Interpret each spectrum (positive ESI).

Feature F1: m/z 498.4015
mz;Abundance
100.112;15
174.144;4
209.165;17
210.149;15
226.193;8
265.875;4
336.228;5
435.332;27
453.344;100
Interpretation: Losses from the precursor: C2H7N to 453.344. Fragments with one fitting formula: 100.112 C6H14N+. Formula: undetermined. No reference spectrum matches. Retention time: 4.8 min.

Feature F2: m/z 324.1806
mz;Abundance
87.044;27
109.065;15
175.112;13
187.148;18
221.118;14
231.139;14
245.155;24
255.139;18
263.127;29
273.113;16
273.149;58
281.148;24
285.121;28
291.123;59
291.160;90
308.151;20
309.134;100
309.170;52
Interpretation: Best ion formula, uncertain: C17H26NO5+. Retention time: 4.8 min.

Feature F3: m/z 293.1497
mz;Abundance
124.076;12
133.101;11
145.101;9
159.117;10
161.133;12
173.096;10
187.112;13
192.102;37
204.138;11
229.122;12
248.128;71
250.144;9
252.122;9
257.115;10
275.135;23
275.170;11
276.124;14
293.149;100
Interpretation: Losses from the precursor: NH3 to 276.124, HNCO to 250.144, CH3NO to 248.128. C15H21N2O4+; most likely C15H20N2O4 as [M+H]+. No structure assigned. A better scan would help confirm this. Retention time: 4.8 min.

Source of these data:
Source given for the study: environmental samples
Instrument: Q Exactive
Extract: solid phase extraction (PPL), methanol
Method: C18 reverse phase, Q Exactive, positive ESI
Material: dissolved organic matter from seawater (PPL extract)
Title: Lab ETNP 2017 and 2018
Tags: DOM, marine metabolomes
Repository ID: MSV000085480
